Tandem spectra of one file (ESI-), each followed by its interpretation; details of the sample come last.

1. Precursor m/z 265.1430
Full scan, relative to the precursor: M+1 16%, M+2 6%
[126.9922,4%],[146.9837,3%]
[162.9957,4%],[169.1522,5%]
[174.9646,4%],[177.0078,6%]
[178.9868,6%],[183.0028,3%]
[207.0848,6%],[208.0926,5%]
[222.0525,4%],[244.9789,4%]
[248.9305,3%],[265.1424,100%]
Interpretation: Best ion formula, uncertain: C15H21O4-. tR 3.5 min. Collision energy 19.

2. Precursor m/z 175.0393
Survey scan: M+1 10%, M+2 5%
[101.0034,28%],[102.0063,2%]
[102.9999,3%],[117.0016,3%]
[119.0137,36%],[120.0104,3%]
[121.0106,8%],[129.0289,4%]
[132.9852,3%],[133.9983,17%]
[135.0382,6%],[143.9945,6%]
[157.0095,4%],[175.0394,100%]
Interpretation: Best ion formula, uncertain: C10H7O3-. tR 3.5 min. Collision energy 12.

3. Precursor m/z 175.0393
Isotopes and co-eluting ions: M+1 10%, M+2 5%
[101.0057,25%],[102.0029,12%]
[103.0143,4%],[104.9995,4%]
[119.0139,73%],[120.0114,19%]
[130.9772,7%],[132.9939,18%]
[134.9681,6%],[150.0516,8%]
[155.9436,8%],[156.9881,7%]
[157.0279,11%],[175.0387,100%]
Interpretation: Best ion formula, uncertain: C10H7O3-. This scan alone may not settle the call. tR 3.7 min. Collision energy 12.

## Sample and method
Source: Homo sapiens
Acquired on: Agilent 6550 QTOF
Preparation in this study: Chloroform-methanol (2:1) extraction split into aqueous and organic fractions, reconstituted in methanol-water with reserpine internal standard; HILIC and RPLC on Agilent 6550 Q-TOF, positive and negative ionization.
Sample metadata: material: follicular fluid; method: HILIC negative mode; fertility status: Control; sample source: Follicular fluid
Project: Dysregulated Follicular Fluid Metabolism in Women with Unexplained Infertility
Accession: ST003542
